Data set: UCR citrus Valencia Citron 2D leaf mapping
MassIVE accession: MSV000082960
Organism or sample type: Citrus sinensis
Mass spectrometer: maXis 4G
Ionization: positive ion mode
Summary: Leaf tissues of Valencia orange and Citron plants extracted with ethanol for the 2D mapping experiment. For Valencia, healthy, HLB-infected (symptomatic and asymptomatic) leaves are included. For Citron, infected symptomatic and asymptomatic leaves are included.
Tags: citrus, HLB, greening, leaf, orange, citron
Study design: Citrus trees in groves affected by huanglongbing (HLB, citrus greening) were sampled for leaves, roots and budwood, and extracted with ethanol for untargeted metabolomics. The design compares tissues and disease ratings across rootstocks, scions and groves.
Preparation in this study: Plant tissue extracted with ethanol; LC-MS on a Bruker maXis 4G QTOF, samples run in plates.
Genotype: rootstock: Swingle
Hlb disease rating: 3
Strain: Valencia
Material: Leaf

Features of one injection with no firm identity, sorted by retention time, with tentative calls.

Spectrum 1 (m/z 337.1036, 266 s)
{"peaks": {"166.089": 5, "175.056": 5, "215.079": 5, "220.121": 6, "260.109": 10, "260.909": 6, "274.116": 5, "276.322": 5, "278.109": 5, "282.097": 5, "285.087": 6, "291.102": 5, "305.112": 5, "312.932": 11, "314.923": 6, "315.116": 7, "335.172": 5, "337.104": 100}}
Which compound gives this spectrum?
Tentative composition C18H18NaO5+. Another ion of the same compound would help confirm this.

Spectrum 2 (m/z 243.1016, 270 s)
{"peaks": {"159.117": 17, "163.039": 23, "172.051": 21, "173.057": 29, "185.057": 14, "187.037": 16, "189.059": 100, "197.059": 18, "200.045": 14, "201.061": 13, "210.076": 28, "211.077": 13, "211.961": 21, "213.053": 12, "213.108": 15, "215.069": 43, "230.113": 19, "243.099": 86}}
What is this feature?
Neutral losses: C2H4 to 215.069, C2H6O to 197.059.

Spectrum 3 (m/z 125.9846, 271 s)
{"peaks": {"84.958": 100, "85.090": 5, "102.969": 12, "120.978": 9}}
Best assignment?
Likely inorganic or metal-containing ion. This scan alone may not settle the call. Estimated probability 0.60.

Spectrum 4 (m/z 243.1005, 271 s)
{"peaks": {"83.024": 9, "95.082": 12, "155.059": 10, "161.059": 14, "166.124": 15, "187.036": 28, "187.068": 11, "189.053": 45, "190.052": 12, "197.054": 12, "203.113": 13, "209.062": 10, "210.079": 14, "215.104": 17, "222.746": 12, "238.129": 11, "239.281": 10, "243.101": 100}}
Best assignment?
The ion is C15H15O3+. This scan alone may not settle the call.

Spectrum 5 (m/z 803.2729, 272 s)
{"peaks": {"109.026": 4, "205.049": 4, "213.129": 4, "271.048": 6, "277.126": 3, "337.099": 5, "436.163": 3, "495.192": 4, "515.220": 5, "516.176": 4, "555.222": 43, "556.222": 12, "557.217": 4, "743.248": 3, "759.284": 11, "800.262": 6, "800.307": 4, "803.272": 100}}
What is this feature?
Tentative composition C37H48NaO18+. Estimated probability 0.81.
Assigned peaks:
803.272 C37H48NaO18+ precursor
759.284 C36H48NaO16+ loss of CO2
743.248 C35H44NaO16+ loss of C2H4O2
495.192 C17H35O16+
213.129 C15H17O+
109.026 C4H6NaO2+

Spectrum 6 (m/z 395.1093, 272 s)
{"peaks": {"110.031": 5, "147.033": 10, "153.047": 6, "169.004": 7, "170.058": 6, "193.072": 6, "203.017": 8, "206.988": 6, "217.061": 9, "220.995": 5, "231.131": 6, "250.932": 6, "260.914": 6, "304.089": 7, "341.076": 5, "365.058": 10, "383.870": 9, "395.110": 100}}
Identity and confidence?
Tentative composition C20H20NaO7+. This scan alone may not settle the call.

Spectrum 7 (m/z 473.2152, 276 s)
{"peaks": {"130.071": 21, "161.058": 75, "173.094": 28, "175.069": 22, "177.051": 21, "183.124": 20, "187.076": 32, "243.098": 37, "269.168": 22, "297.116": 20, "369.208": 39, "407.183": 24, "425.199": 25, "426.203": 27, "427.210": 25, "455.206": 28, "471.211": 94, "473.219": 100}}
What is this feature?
Tentative composition C26H33O8+. This scan alone may not settle the call. Much of the strong signal is not assigned to this ion.

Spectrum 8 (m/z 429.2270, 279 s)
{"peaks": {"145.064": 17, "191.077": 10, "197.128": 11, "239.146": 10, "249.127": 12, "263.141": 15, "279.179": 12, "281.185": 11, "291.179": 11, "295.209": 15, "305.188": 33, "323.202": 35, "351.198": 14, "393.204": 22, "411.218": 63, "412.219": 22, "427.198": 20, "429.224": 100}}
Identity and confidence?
Tentative composition C25H33O6+. Estimated probability 0.75.
Assigned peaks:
429.224 C25H33O6+ precursor
411.218 C25H31O5+ loss of H2O
393.204 C25H29O4+ loss of 2 H2O
351.198 C23H27O3+ loss of C2H6O3
323.202 C22H27O2+
305.188 C22H25O+
291.179 C14H27O6+
279.179 C13H27O6+
263.141 C19H19O+
249.127 C18H17O+
145.064 C10H9O+

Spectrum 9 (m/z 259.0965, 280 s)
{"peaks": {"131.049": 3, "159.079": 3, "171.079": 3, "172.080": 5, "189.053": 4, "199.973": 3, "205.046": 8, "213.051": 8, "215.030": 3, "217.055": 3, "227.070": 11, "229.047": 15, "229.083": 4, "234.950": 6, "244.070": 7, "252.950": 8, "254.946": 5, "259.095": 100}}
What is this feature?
The ion is C15H15O4+.

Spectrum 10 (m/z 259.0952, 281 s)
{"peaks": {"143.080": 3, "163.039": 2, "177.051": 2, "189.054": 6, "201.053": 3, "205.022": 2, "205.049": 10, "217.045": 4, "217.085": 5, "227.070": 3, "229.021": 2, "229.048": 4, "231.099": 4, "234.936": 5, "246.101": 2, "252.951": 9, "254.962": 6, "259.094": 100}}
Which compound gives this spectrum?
The ion is C15H15O4+. This scan alone may not settle the call.

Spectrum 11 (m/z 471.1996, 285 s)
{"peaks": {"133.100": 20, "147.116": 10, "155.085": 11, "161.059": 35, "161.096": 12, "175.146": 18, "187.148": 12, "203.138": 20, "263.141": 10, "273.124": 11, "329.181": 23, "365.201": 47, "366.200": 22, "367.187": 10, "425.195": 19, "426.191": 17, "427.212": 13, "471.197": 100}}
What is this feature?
Tentative composition C26H31O8+.

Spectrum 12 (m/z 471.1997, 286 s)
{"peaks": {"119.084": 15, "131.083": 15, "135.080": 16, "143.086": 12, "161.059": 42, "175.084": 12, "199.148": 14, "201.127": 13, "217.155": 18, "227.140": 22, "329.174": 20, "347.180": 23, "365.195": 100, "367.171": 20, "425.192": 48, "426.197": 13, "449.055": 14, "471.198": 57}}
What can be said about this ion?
Tentative composition C24H32NaO8+. Estimated probability 0.68.
Assigned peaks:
471.198 C24H32NaO8+ precursor
425.192 C23H30NaO6+ loss of CH2O2
367.171 C17H28NaO7+
347.180 C18H28NaO5+
227.140 C14H20NaO+
217.155 C13H22NaO+
201.127 C14H17O+
199.148 C15H19+
161.059 C10H9O2+
143.086 C11H11+
135.080 C9H11O+
Possible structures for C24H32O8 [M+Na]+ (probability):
0.12 C=C(C(CC=C(C)C)OC(=O)C(C)=CC)C1C(OC(C)=O)C(=O)C2(C)OC2C1OC(C)=O
0.88 something else

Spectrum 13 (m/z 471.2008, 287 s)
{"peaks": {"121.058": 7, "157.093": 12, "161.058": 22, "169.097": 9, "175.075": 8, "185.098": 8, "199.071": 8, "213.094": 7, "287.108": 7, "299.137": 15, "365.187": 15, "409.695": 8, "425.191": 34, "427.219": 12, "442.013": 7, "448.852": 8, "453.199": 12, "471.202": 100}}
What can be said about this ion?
The ion is C26H31O8+. This scan alone may not settle the call.

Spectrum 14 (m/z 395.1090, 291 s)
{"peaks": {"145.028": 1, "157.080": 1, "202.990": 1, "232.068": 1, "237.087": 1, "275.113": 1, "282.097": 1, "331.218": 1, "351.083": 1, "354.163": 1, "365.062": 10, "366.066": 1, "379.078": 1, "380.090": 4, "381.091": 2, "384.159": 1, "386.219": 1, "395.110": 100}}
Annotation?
Likely formula C20H20O7 ([M+Na]+, ion C20H20NaO7+). Class: Flavonoids. Estimated probability 0.78.
Assigned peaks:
395.110 C20H20NaO7+ precursor
379.078 C19H16NaO7+ loss of CH4
365.062 C18H14NaO7+ loss of C2H6
237.087 C14H14NaO2+
145.028 C9H5O2+

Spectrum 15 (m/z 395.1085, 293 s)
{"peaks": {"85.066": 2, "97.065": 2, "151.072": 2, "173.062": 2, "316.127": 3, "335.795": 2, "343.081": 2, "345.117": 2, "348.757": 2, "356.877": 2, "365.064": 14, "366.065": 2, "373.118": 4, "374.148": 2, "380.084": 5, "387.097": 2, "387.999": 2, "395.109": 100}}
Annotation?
Tentative composition C20H20NaO7+.
